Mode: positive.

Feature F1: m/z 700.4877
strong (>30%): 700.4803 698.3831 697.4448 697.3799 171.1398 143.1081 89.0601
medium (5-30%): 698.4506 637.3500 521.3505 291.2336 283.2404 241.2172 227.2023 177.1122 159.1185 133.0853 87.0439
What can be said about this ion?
Tentative composition C34H70NO13+. Eluted at 393 s.

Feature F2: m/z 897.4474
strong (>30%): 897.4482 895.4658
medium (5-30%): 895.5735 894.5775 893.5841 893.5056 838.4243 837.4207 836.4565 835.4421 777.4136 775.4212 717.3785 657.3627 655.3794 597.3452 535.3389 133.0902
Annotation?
Tentative composition C43H70NaO18+. This scan alone may not settle the call. Eluted at 390 s.

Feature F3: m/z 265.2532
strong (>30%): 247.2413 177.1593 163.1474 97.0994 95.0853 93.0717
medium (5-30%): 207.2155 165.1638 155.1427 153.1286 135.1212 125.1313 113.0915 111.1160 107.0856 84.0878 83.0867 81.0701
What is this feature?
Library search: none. No formula scored well. Neutral losses: H2O to 247.2413. By mass alone: 165.1638 C12H21+, 163.1474 C12H19+, 125.1313 C9H17+, 111.1160 C8H15+, 107.0856 C8H11+, 95.0853 C7H11+, 81.0701 C6H9+. Eluted at 388 s.

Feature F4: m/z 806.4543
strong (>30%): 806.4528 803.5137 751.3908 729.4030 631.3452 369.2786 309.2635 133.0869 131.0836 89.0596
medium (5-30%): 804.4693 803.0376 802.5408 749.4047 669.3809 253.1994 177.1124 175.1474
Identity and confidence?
Tentative composition C39H68NO16+. This scan alone may not settle the call. Eluted at 388 s.

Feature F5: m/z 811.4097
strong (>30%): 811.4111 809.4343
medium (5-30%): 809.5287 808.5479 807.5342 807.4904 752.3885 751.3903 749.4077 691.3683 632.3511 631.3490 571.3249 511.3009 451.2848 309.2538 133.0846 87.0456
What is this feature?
Tentative composition C41H63O16+. This scan alone may not settle the call. Eluted at 388 s.

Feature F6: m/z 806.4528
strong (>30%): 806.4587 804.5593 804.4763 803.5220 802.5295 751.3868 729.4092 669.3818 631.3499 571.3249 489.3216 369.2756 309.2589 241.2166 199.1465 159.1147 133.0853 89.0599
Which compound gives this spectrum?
Tentative composition C39H68NO16+. This scan alone may not settle the call. Eluted at 390 s.

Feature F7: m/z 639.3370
strong (>30%): 639.3356 [C31H52NaO12+ precursor] 637.3572 579.3138 [C29H48NaO10+]
medium (5-30%): 580.3178 578.3349 577.3318 [C30H50NaO9+] 520.2990 519.2914 517.3151 459.2700 [C25H40NaO6+] 399.2572 [C18H39O9+] 227.2006 [C14H27O2+] 145.1009 [C11H13+] 133.0862 121.0642 [C8H9O+] 89.0600 [C4H9O2+]
weak (<5%): 147.1185 87.0434 [C4H7O2+]
What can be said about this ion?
Tentative composition C31H52NaO12+. This scan alone may not settle the call. Eluted at 389 s.

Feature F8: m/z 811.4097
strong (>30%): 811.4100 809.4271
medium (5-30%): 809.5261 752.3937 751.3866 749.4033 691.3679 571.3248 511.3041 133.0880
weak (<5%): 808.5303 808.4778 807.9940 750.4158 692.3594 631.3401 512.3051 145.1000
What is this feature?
Tentative composition C41H63O16+. This scan alone may not settle the call. Eluted at 391 s.

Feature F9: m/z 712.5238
strong (>30%): 712.5212 [C36H74NO12+ precursor] 325.2747 [C20H37O3+] 89.0603 [C4H9O2+]
medium (5-30%): 710.9468 710.5046 710.4498 709.9553 709.3730 695.4988 655.3701 326.2756 323.2604 [C23H33N+•] 309.2806 247.2101 227.2004 [C14H27O2+] 199.1706 133.0862 87.0437 [C4H7O2+]
Best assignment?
Tentative composition C36H74NO12+. This scan alone may not settle the call. Eluted at 389 s.

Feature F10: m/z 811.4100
strong (>30%): 811.4097 [C39H64NaO16+ precursor]
medium (5-30%): 809.5233 809.4290 752.3888 751.3870 [C37H60NaO14+] 749.4064 [C38H62NaO13+] 691.3646 631.3450 [C33H52NaO10+] 571.3234 [C31H48NaO8+] 511.3021 [C29H44NaO6+] 133.0866
weak (<5%): 808.5286 808.4646 807.9890 807.5337 807.4783 692.3696 89.0599 [C4H9O2+]
What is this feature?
Tentative composition C39H64NaO16+. This scan alone may not settle the call. Eluted at 389 s.

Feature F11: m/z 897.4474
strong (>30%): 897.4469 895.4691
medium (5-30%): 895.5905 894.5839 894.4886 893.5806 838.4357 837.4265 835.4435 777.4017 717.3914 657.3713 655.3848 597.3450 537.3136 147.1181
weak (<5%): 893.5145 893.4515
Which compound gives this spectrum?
Tentative composition C43H70NaO18+. This scan alone may not settle the call. Eluted at 391 s.

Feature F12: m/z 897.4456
strong (>30%): 897.4450 [C43H70NaO18+ precursor] 895.4713
medium (5-30%): 893.5822 893.4964 837.4221 [C41H66NaO16+] 717.3884 657.3635 597.3409
weak (<5%): 895.5744 894.5798 838.4354 836.4496 [C42H69NaO15+•] 777.4070 [C41H61O14+] 655.3787 [C36H56NaO9+] 598.3480 [C33H51NaO8+•] 537.3179 [C31H46NaO6+] 477.2982 133.0864
Identity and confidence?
Tentative composition C43H70NaO18+. This scan alone may not settle the call. Eluted at 392 s.

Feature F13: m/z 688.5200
strong (>30%): 688.5200 [C34H74NO12+ precursor] 227.2017 177.1107 133.0857 89.0600 [C4H9O2+]
medium (5-30%): 686.5072 686.4034 685.9738 685.4363 679.9439 303.2343 271.1501 261.2326 241.2112 221.1374 [C10H21O5+] 147.0808 [C10H11O+] 144.0771 85.1026
Identity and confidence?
C34H74NO12+; most likely C34H70O12 as [M+NH4]+. No structure assigned. Likely class: Organooxygen compounds. Eluted at 392 s.
Candidates for C34H70O12 [M+NH4]+, with the chance of each: CCCCCCCCCCCCOCCOCCOCCOCCOCCOCCOCCOCCOCCOCCOCCO 0.19 | none of these 0.81

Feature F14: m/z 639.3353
strong (>30%): 639.3376 [C31H52NaO12+ precursor] 637.3579
medium (5-30%): 580.3212 579.3171 [C31H47O10+] 577.3358 [C30H50NaO9+] 520.2971 519.2947 517.3172 [C30H45O7+] 459.2750 399.2539 227.1999 [C14H27O2+] 177.1135 89.0606
weak (<5%): 460.2781 325.2741 [C20H37O3+] 257.2271 [C19H29+] 159.1179 133.0899
What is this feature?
Tentative composition C31H52NaO12+. This scan alone may not settle the call. Eluted at 391 s.

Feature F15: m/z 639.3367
strong (>30%): 639.3370 [C31H52NaO12+ precursor]
medium (5-30%): 637.3544 580.3203 579.3159 577.3340 [C30H50NaO9+] 520.2939 519.2990 459.2728 [C25H40NaO6+] 257.2267 [C19H29+] 227.2020 133.0864 89.0608
weak (<5%): 517.3107 [C28H46NaO7+] 460.2778 400.2563 [C23H37NaO4+•] 325.2721 177.1108 161.1340
Best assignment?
Tentative composition C31H52NaO12+. This scan alone may not settle the call. Eluted at 392 s.

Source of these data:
Species: Homo sapiens
Mass spectrometer: maXis
Study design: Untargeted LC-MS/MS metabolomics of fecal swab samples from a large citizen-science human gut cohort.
Material: feces
Extract: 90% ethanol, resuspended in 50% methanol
Study: AmericanGut3K dataset
Repository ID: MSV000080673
